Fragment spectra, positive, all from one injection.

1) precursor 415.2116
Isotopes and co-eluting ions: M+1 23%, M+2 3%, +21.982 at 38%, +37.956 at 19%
75.568|3
78.376|3
90.977|5
96.334|4
97.484|5
119.086|100 C9H11+
343.025|3
Assignment: Ion formula probably C24H31O6+. (p = 0.59). Eluted at 0.3 min. CE 25.
Candidates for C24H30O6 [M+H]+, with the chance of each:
- Dimethyldibenzylidene sorbitol, Cc1ccc(C2OC3COC(c4ccc(C)c(C)c4)OC3C(C(O)CO)O2)cc1C, p=30%
- CCc1ccc(C2OC3COC(c4ccc(CC)cc4)OC3C(C(O)CO)O2)cc1, p=4%
- none of these, p=66%

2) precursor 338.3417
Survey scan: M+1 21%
81.071|12 C6H9+
83.086|13 C6H11+
88.113|100 C5H14N+
95.086|16 C7H11+
97.102|13 C7H13+
114.092|11 C6H12NO+
149.132|9
164.211|9
227.028|6
303.304|10
321.316|9 C22H41O+
338.341|38 C22H44NO+ (precursor)
Assignment: Probably FA 22:1 amide, C22H43NO, as [M+H]+. (p = 0.81). Eluted at 0.3 min. CE 25.

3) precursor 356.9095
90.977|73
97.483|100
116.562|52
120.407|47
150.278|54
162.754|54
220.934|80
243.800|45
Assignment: Reads as inorganic or metal-containing ion. This scan alone may not settle the call. (p = 0.78). Eluted at 0.3 min. CE 25.

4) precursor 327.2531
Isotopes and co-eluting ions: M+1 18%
81.071|63 C6H9+
89.060|100
94.111|43
127.112|99 C8H15O+
133.086|57
272.143|43
297.714|42
327.255|89 C19H35O4+ (precursor)
Assignment: Ion formula probably C19H35O4+. (p = 0.67). Eluted at 0.4 min. CE 25.

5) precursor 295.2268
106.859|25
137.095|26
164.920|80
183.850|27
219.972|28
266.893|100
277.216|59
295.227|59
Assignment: Ion formula probably C18H31O3+. This scan alone may not settle the call. Some main peaks are unassigned, so the spectrum may be mixed. The spectrum may be mixed. Eluted at 0.4 min. CE 25.

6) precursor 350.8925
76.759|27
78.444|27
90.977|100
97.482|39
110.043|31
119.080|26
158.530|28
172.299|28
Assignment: Reads as inorganic or metal-containing ion. This scan alone may not settle the call. (p = 0.78). Eluted at 0.4 min. CE 25.

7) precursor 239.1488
89.060|100 C4H9O2+
95.086|33 C7H11+
95.092|16
102.128|89
109.101|17 C8H13+
125.840|16
133.086|51 C6H13O3+
Assignment: [M+H]+ of C10H22O6; best candidate, uncertain: pentaethylene glycol, OCCOCCOCCOCCOCCO. (p = 0.51) The spectrum may be mixed. Eluted at 0.4 min. CE 25.
Candidates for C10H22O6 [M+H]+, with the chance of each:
- pentaethylene glycol, OCCOCCOCCOCCOCCO, p=51%
- none of these, p=49%

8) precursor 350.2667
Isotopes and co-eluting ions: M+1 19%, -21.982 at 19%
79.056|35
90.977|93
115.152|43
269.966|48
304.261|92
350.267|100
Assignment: Ion formula probably C19H37NNaO3+. This scan alone may not settle the call. Some main peaks are unassigned, so the spectrum may be mixed. Eluted at 0.4 min. CE 25.

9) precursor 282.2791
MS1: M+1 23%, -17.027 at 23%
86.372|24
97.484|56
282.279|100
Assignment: The ion is C18H36NO+. This scan alone may not settle the call. Eluted at 0.4 min. CE 25.

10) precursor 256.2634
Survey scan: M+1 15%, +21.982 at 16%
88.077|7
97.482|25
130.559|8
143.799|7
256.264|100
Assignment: The ion is C16H34NO+. This scan alone may not settle the call. Eluted at 0.4 min. CE 25.

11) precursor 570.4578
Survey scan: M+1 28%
89.060|86 C4H9O2+
102.030|29
133.086|100 C6H13O3+
251.146|33
371.225|37
Assignment: Ion formula probably C29H64NO9+. (p = 0.53). Eluted at 0.4 min. CE 25.

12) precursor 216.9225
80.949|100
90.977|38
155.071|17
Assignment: Reads as salt cluster ion (C2H2O4ClNa4+). This scan alone may not settle the call. (p = 0.95) The spectrum may be mixed. Eluted at 0.4 min. CE 25.

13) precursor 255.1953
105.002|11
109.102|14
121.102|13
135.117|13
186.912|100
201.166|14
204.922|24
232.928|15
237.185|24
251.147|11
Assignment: Ion formula probably C15H27O3+. This scan alone may not settle the call. Some main peaks are unassigned, so the spectrum may be mixed. The spectrum may be mixed. Eluted at 0.4 min. CE 25.

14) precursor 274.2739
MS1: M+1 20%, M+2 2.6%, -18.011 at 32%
106.087|3 C4H12NO2+
248.921|2
274.274|100 C16H36NO2+ (precursor)
Assignment: Ion formula probably C16H36NO2+. This scan alone may not settle the call. (p = 0.90). Eluted at 0.5 min. CE 25.
Candidates, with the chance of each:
- Palmitic acid, CCCCCCCCCCCCCCCC(=O)O as [M+NH4]+, p=28%
- Lauryldiethanolamine, CCCCCCCCCCCCN(CCO)CCO as [M+H]+, p=6%
- Methyl pentadecanoate, CCCCCCCCCCCCCCC(=O)OC as [M+NH4]+, p=4%
- none of these, p=62%

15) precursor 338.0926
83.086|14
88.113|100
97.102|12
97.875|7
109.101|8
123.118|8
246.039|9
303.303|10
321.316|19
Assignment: Low-mass fragments fit 123.118 C9H15+, 109.101 C8H13+, 97.102 C7H13+, 88.113 C5H14N+, 83.086 C6H11+. Formula: undetermined. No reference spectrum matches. The spectrum may be mixed. Eluted at 0.5 min. CE 25.

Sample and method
Organism or sample type: Homo sapiens
MS platform: Thermo Q Exactive Orbitrap
Run details: a blank or control run
Medium: DMEM with 10% fetal bovine serum
Method: positive ion mode
Strain: RCC4
Material: renal cancer cells
Genotype: control shRNA (shNC)
Extract: methanol-chloroform lipid extraction
Study: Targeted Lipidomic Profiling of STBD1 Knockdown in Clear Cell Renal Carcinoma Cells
